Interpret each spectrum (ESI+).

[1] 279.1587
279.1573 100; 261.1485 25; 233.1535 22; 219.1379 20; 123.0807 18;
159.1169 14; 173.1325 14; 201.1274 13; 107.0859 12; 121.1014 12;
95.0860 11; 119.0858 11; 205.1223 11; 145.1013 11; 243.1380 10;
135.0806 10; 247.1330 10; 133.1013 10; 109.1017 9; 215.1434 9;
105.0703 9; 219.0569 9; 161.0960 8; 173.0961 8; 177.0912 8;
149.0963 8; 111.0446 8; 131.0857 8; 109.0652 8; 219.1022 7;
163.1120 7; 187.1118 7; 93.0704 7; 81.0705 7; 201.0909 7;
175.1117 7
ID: Neutral losses: H2O to 261.1485, 2 H2O to 243.1380, CH2O2 to 233.1535, C2H4O2 to 219.1379. Small ions: 163.1120 C11H15O+, 149.0963 C10H13O+, 131.0857 C10H11+, 119.0858 C9H11+, 111.0446 C6H7O2+, 109.1017 C8H13+, 109.0652 C7H9O+, 107.0859 C8H11+, 105.0703 C8H9+, 95.0860 C7H11+, 93.0704 C7H9+, 81.0705 C6H9+. It comes off at 472 s.

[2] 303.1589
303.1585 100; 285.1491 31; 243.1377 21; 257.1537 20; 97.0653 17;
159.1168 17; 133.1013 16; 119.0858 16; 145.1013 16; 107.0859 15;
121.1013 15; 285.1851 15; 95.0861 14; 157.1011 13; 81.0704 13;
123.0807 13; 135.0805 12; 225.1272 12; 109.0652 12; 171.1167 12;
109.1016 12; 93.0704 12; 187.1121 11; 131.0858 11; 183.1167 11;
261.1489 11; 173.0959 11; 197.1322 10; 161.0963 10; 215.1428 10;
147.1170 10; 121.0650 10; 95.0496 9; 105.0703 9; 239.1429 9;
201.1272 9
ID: Ion formula probably C18H23O4+. Estimated probability 0.76. It comes off at 474 s.
Assigned peaks: m/z 81.0704 C6H9+ | m/z 93.0704 C7H9+ | m/z 95.0496 C6H7O+ | m/z 95.0861 C7H11+ | m/z 97.0653 C6H9O+ | m/z 105.0703 C8H9+ (C10H14O4 lost) | m/z 107.0859 C8H11+ (C10H12O4 lost) | m/z 109.0652 C7H9O+ (C11H14O3 lost) | m/z 109.1016 C8H13+ (C10H10O4 lost) | m/z 119.0858 C9H11+ (C9H12O4 lost) | m/z 121.0650 C8H9O+ (C10H14O3 lost) | m/z 131.0858 C10H11+ (C8H12O4 lost) | m/z 147.1170 C11H15+ (C7H8O4 lost) | m/z 157.1011 C12H13+ (C6H10O4 lost) | m/z 159.1168 C12H15+ (C6H8O4 lost) | m/z 161.0963 C11H13O+ (C7H10O3 lost) | m/z 171.1167 C13H15+ (C5H8O4 lost) | m/z 173.0959 C12H13O+ (C6H10O3 lost) | m/z 183.1167 C14H15+ (C4H8O4 lost) | m/z 187.1121 C13H15O+ (C5H8O3 lost) | m/z 257.1537 C17H21O2+ (CH2O2 lost) | m/z 261.1489 C16H21O3+ (C2H2O lost) | m/z 285.1491 C18H21O3+ (H2O lost) | m/z 303.1585 precursor

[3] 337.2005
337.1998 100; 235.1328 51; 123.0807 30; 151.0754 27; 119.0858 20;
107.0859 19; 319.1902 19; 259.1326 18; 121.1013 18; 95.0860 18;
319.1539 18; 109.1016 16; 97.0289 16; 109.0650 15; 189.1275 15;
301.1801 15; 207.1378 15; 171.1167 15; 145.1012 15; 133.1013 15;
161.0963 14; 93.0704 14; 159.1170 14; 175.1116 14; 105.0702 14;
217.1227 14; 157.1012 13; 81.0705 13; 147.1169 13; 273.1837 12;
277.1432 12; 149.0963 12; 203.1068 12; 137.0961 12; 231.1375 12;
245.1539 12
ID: Neutral losses: H2O to 319.1902, 2 H2O to 301.1801. Small ions: 161.0963 C11H13O+, 159.1170 C12H15+, 149.0963 C10H13O+, 147.1169 C11H15+, 137.0961 C9H13O+, 119.0858 C9H11+, 109.1016 C8H13+, 109.0650 C7H9O+, 107.0859 C8H11+, 105.0702 C8H9+, 97.0289 C5H5O2+, 95.0860 C7H11+, 93.0704 C7H9+, 81.0705 C6H9+. It comes off at 475 s.

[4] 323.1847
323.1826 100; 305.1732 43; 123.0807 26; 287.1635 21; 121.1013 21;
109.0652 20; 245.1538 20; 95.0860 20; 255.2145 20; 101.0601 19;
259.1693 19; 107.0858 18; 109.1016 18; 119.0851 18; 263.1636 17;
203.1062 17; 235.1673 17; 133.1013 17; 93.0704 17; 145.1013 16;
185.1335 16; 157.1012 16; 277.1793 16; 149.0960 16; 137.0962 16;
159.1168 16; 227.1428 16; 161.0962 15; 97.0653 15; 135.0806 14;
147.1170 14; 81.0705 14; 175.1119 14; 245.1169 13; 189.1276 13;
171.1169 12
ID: Ion formula probably C16H28NaO5+. Estimated probability 0.73. It comes off at 480 s.
Assigned peaks: m/z 81.0705 C6H9+ | m/z 93.0704 C7H9+ | m/z 95.0860 C7H11+ | m/z 97.0653 C6H9O+ | m/z 101.0601 C5H9O2+ | m/z 107.0858 C8H11+ | m/z 109.0652 C7H9O+ | m/z 109.1016 C8H13+ | m/z 119.0851 C9H11+ | m/z 137.0962 C9H13O+ (C7H15NaO4 lost) | m/z 147.1170 C11H15+ (C5H13NaO5 lost) | m/z 149.0960 C10H13O+ (C6H15NaO4 lost) | m/z 157.1012 C12H13+ (C4H15NaO5 lost) | m/z 159.1168 C12H15+ (C4H13NaO5 lost) | m/z 161.0962 C11H13O+ (C5H15NaO4 lost) | m/z 171.1169 C13H15+ (C3H13NaO5 lost) | m/z 175.1119 C12H15O+ (C4H13NaO4 lost) | m/z 185.1335 C14H17+ (C2H11NaO5 lost) | m/z 189.1276 C13H17O+ (C3H11NaO4 lost) | m/z 235.1673 C13H24NaO2+ (C3H4O3 lost) | m/z 245.1538 C16H21O2+ (H7NaO3 lost) | m/z 263.1636 C14H24NaO3+ (C2H4O2 lost) | m/z 277.1793 C15H26NaO3+ (CH2O2 lost) | m/z 305.1732 C16H26NaO4+ (H2O lost) | m/z 323.1826 precursor

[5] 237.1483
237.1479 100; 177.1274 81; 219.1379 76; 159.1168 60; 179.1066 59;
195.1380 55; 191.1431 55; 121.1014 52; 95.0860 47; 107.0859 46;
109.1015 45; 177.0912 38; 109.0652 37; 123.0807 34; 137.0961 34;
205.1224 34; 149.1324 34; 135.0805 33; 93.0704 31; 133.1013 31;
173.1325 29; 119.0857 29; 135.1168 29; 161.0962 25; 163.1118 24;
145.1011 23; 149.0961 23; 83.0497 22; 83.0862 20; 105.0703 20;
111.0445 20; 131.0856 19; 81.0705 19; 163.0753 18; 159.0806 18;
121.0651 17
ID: Neutral losses: H2O to 219.1379, C2H2O to 195.1380, CH2O2 to 191.1431, C2H4O2 to 177.1274. Small ions: 137.0961 C9H13O+, 135.1168 C10H15+, 131.0856 C10H11+, 121.0651 C8H9O+, 119.0857 C9H11+, 111.0445 C6H7O2+, 109.1015 C8H13+, 109.0652 C7H9O+, 107.0859 C8H11+, 105.0703 C8H9+, 95.0860 C7H11+, 93.0704 C7H9+, 83.0862 C6H11+, 83.0497 C5H7O+, 81.0705 C6H9+. It comes off at 488 s.

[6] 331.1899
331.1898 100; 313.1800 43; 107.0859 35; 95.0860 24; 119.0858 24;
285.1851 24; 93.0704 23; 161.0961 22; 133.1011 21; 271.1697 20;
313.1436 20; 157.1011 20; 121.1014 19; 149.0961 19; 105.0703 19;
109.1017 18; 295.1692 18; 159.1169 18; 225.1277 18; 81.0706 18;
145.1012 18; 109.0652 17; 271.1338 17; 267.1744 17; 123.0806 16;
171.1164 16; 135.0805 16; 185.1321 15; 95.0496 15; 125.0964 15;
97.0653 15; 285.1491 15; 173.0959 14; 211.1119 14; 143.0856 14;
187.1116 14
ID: Composition C20H27O4+; not identified further. Estimated probability 1.00. It comes off at 488 s.
Assigned peaks: m/z 81.0706 C6H9+ | m/z 93.0704 C7H9+ | m/z 95.0496 C6H7O+ | m/z 95.0860 C7H11+ | m/z 97.0653 C6H9O+ | m/z 105.0703 C8H9+ | m/z 107.0859 C8H11+ | m/z 109.0652 C7H9O+ | m/z 109.1017 C8H13+ | m/z 119.0858 C9H11+ | m/z 125.0964 C8H13O+ | m/z 143.0856 C11H11+ (C9H16O4 lost) | m/z 149.0961 C10H13O+ (C10H14O3 lost) | m/z 157.1011 C12H13+ (C8H14O4 lost) | m/z 159.1169 C12H15+ (C8H12O4 lost) | m/z 161.0961 C11H13O+ (C9H14O3 lost) | m/z 173.0959 C12H13O+ (C8H14O3 lost) | m/z 187.1116 C13H15O+ (C7H12O3 lost) | m/z 211.1119 C15H15O+ (C5H12O3 lost) | m/z 225.1277 C16H17O+ (C4H10O3 lost) | m/z 271.1338 C17H19O3+ (C3H8O lost) | m/z 271.1697 C18H23O2+ (C2H4O2 lost) | m/z 285.1491 C18H21O3+ (C2H6O lost) | m/z 285.1851 C19H25O2+ (CH2O2 lost) | m/z 331.1898 precursor

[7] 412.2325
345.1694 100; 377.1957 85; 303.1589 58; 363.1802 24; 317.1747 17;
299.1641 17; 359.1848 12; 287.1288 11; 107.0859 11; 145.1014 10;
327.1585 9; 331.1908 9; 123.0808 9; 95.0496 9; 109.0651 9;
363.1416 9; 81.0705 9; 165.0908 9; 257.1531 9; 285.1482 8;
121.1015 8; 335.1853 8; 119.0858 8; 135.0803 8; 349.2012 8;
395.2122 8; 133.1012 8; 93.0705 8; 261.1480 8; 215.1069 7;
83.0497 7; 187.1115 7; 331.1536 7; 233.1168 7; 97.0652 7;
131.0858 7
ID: C21H34NO7+; most likely C21H30O7 as [M+NH4]+. No structure assigned. It comes off at 488 s.

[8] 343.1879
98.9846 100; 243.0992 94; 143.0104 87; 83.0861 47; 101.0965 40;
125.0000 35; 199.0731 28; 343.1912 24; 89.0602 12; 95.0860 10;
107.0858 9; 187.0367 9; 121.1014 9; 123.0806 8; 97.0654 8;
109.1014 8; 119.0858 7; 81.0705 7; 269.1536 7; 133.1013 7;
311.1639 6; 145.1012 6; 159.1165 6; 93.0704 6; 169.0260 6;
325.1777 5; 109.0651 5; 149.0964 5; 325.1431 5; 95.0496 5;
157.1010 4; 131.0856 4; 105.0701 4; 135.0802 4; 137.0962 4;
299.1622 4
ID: [M+H]+ of C14H31O7P; best candidate, uncertain: bis(2-butoxyethyl) 2-hydroxyethyl phosphate, CCCCOCCOP(=O)(OCCO)OCCOCCCC. Likely class: Organic phosphoric acids and derivatives. Estimated probability 0.61. It comes off at 489 s.
Assigned peaks: m/z 81.0705 C6H9+ | m/z 83.0861 C6H11+ | m/z 89.0602 C4H9O2+ | m/z 93.0704 C7H9+ | m/z 95.0496 C6H7O+ | m/z 95.0860 C7H11+ | m/z 97.0654 C6H9O+ | m/z 98.9846 H4O4P+ | m/z 101.0965 C6H13O+ | m/z 105.0701 C8H9+ | m/z 107.0858 C8H11+ | m/z 109.0651 C7H9O+ | m/z 109.1014 C8H13+ | m/z 119.0858 C9H11+ | m/z 125.0000 C2H6O4P+ | m/z 131.0856 C10H11+ | m/z 137.0962 C9H13O+ | m/z 143.0104 C2H8O5P+ | m/z 149.0964 C10H13O+ (C4H19O6P lost) | m/z 157.1010 C12H13+ (C2H19O7P lost) | m/z 159.1165 C12H15+ (C2H17O7P lost) | m/z 169.0260 C4H10O5P+ (C10H22O2 lost) | m/z 187.0367 C4H12O6P+ (C10H20O lost) | m/z 199.0731 C6H16O5P+ (C8H16O2 lost) | m/z 299.1622 C12H28O6P+ (C2H4O lost) | m/z 311.1639 C13H28O6P+ (CH4O lost) | m/z 325.1777 C14H30O6P+ (H2O lost) | m/z 343.1912 precursor
Ranked candidates for C14H31O7P [M+H]+: bis(2-butoxyethyl) 2-hydroxyethyl phosphate, CCCCOCCOP(=O)(OCCO)OCCOCCCC, p=61% | CCCCOCCOCCOP(=O)(O)OCCOCCCC (in silico), p=5% | not listed, p=34%

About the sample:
Source given for the study: environmental samples
MS platform: Q Exactive
Sample: material: seawater dissolved organic matter; method: positive mode; extract: PPL solid-phase extraction
Data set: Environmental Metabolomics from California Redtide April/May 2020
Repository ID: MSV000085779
